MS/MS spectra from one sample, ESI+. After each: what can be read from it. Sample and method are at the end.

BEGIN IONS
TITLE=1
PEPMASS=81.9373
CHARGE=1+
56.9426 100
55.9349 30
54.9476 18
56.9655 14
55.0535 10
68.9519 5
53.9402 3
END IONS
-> Reads as inorganic or metal-containing ion. Confidence 0.80. Observed at 108 s.

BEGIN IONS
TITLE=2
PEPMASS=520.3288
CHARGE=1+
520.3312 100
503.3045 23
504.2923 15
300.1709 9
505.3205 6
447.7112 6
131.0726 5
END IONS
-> Ion formula C22H50NO12+; adduct and structure open. A better scan would help confirm this. Observed at 102 s.

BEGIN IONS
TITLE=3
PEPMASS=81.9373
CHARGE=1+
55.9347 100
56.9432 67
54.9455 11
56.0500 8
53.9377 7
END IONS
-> Reads as inorganic or metal-containing ion. Confidence 0.80. Observed at 87 s.

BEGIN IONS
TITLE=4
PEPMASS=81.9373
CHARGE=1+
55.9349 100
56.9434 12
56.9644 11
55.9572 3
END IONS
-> Reads as inorganic or metal-containing ion. Confidence 0.80. Observed at 88 s.

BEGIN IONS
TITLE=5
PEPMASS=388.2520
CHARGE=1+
89.0587 100 C4H9O2+
114.0525 27
90.0613 16
57.0721 14
242.7944 12
201.8360 8
56.0493 5
END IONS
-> Likely Octaethylene glycol, OCCOCCOCCOCCOCCOCCOCCOCCO (C16H34O9, [M+NH4]+). Confidence 0.77. Observed at 83 s.
Possible structures for C16H34O9 [M+NH4]+ (probability): Octaethylene glycol, OCCOCCOCCOCCOCCOCCOCCOCCO (0.77); none of these (0.23)

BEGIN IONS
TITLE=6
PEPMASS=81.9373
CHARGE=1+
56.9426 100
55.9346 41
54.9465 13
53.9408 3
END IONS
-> Reads as inorganic or metal-containing ion. Confidence 0.80. Observed at 87 s.

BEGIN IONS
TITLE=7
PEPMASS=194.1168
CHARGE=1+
135.0444 100 C8H7O2+
58.0657 63 C3H8N+
194.1167 46 C11H16NO2+ (precursor)
136.0522 20
107.0502 18 C7H7O+
137.0461 8
138.1248 5
57.9031 3
END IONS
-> [M]+ of C11H16NO2; best candidate, uncertain: (4-carboxyphenyl)methyl-trimethylazanium, C[N+](C)(C)Cc1ccc(C(=O)O)cc1. Confidence 0.56. Observed at 88 s.
Possible structures for C11H16NO2 [M]+ (probability): (4-carboxyphenyl)methyl-trimethylazanium, C[N+](C)(C)Cc1ccc(C(=O)O)cc1 (0.56); (3-carboxyphenyl)methyl-trimethylazanium, C[N+](C)(C)Cc1cccc(C(=O)O)c1 (0.06); none of these (0.38)

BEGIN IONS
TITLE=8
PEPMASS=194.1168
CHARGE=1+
135.0432 100 C8H7O2+
194.1152 23 C11H16NO2+ (precursor)
58.0651 19 C3H8N+
107.0508 14
151.0763 9 C9H11O2+
136.0474 9
132.9631 7
56.9658 6
69.0327 6 C4H5O+
137.0547 4
108.0477 3
166.9780 3
153.8773 3
166.9068 3
END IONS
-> Ion C11H16NO2+, likely [M+H]+ of C11H15NO2; structure open. A better scan would help confirm this. Confidence 0.86. Observed at 77 s.
Possible structures for C11H15NO2 [M+H]+ (probability): 1,3-Benzodioxolylbutanamine, CCC(N)Cc1ccc2c(c1)OCO2 (0.13); CC(N)CCc1ccc2cc1OCO2 (0.08); CNC(C)Cc1cccc(C(=O)O)c1 (in silico) (0.04); 3-[[ethyl(methyl)amino]methyl]benzoic acid, CCN(C)Cc1cccc(C(=O)O)c1 (0.03); none of these (0.72)

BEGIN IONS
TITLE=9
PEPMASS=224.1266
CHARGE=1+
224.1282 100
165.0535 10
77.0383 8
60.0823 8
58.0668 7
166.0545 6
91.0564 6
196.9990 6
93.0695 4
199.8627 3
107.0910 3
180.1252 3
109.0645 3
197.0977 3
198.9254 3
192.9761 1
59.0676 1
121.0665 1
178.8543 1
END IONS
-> Best ion formula, uncertain: C12H18NO3+. Observed at 94 s.

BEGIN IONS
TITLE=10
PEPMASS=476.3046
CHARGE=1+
133.0869 100 C6H13O3+
89.0593 46 C4H9O2+
459.2857 33
177.1149 33
132.0746 24
91.0702 21
131.0679 19
178.1187 19
75.0861 18
359.9554 18
395.7228 18
397.2442 17 C18H37O9+
231.1285 16
87.0401 14
265.1668 13
134.0859 12
460.2716 10 C19H42NO11+
125.0899 7
222.1385 6
459.3299 6
179.1300 5
273.0666 3
END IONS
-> Best ion formula, uncertain: C20H46NO11+. Confidence 0.80. Observed at 98 s.

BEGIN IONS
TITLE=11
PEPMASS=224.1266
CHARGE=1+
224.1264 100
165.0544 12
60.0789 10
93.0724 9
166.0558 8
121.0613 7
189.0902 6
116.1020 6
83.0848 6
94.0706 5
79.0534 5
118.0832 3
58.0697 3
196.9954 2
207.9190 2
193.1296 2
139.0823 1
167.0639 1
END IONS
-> Ion formula C12H18NO3+; adduct and structure open. A better scan would help confirm this. Observed at 104 s.

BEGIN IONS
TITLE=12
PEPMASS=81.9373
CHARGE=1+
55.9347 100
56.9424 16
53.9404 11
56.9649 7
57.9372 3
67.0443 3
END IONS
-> Reads as inorganic or metal-containing ion. Confidence 0.80. Observed at 101 s.

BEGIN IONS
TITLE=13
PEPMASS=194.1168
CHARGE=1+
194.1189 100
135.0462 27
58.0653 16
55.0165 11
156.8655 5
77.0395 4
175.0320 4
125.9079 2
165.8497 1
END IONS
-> Ion C11H16NO2+, likely [M+H]+ of C11H15NO2; structure open. Observed at 88 s.

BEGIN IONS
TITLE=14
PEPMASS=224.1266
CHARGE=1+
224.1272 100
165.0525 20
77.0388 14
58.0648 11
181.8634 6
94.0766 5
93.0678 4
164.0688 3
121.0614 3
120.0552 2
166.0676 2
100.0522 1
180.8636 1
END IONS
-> Best ion formula, uncertain: C12H18NO3+. Observed at 107 s.

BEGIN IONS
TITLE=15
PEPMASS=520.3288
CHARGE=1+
520.3300 100 C22H50NO12+ (precursor)
503.3057 41 C22H47O12+
133.0846 20 C6H13O3+
89.0582 17 C4H9O2+
504.3088 16
177.1106 11 C8H17O4+
309.1982 6
178.1181 5
220.1189 4 C9H18NO5+
221.1395 3 C10H21O5+
175.0970 3 C8H15O4+
287.1302 2
485.3069 2
90.0595 2
391.7906 2
503.0840 2
450.2597 2
504.1548 1
END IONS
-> Likely undecaethylene glycol, OCCOCCOCCOCCOCCOCCOCCOCCOCCOCCOCCO (C22H46O12, [M+NH4]+). Class: Organooxygen compounds. Confidence 0.83. Observed at 99 s.
Possible structures for C22H46O12 [M+NH4]+ (probability): undecaethylene glycol, OCCOCCOCCOCCOCCOCCOCCOCCOCCOCCOCCO (0.83); none of these (0.17)

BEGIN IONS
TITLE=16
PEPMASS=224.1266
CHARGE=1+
224.1273 100 C12H18NO3+ (precursor)
58.0646 9 C3H8N+
183.0817 6
60.0809 5 C3H10N+
165.0550 4 C9H9O3+
122.0661 3
94.0721 2
93.0684 2 C7H9+
121.0620 2
180.8651 2
77.0425 2
206.1122 2
85.0657 1 C5H9O+
91.0552 1 C7H7+
181.9812 1
198.9332 1
119.0635 1
END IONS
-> Ion formula C12H18NO3+; adduct and structure open. A better scan would help confirm this. Confidence 0.98. Observed at 86 s.

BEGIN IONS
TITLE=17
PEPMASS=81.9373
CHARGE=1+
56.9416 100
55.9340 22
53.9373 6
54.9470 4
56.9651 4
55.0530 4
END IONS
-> Reads as inorganic or metal-containing ion. Confidence 0.80. Observed at 80 s.

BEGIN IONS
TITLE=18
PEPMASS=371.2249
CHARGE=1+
89.0612 100 C4H9O2+
87.0436 36 C4H7O2+
180.0617 10
215.7837 6
339.1357 4
99.0421 4
164.0692 2
END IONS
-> Likely Octaethylene glycol, OCCOCCOCCOCCOCCOCCOCCOCCO or a close isomer (C16H34O9, [M+H]+). Confidence 0.78. Observed at 82 s.
Possible structures for C16H34O9 [M+H]+ (probability): Octaethylene glycol, OCCOCCOCCOCCOCCOCCOCCOCCO (0.46); none of these (0.54)

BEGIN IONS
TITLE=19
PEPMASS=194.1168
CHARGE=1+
107.0492 100 C7H7O+
77.0394 67 C6H5+
58.0667 47 C3H8N+
79.0549 35 C6H7+
59.0735 16
54.0437 15
78.0464 14
54.0350 13 C3H4N+
75.0209 9
134.8893 9
136.0507 8
119.0170 7
51.0062 7
55.0203 5
91.0534 5 C7H7+
151.0726 5
53.0423 4
END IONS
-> Ion C11H16NO2+, likely [M+H]+ of C11H15NO2; structure open. Confidence 0.89. Observed at 94 s.

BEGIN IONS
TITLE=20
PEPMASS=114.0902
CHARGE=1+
58.0645 100 C3H8N+
57.9339 29
67.9323 14
72.9356 10
59.0733 9
56.9407 9
67.0522 8
70.9414 7
56.0491 6 C3H6N+
55.9335 6
85.9380 5
88.0304 5
84.0458 4 C4H6NO+
63.9272 4
59.9299 4
74.9295 4
56.9662 3
64.0262 3
69.9305 2
END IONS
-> Best ion formula, uncertain: C6H12NO+. Another ion of the same compound would help confirm this. Confidence 0.89. Observed at 79 s.

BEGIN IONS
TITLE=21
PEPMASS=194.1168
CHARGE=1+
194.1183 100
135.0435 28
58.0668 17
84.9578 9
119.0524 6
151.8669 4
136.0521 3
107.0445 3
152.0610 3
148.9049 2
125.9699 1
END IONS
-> Ion formula C11H16NO2+; adduct and structure open. A better scan would help confirm this. Observed at 93 s.

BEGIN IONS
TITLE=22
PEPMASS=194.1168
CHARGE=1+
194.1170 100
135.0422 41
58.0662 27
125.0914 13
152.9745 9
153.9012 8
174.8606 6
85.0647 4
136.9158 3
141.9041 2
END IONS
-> Ion C11H16NO2+, likely [M+H]+ of C11H15NO2; structure open. Observed at 77 s.

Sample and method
Instrument: 6545 Quadrupole Time-of-Flight (Agilent)
Preparation in this study: Fungi grown on solid agar plates, extracted with EtOAc, analysed by LC-MS on an Agilent 6545 Q-TOF in positive mode.
Sample metadata: run type: medium control
Dataset: CMB-F115 Scopulariopsis Lipodepsipeptides
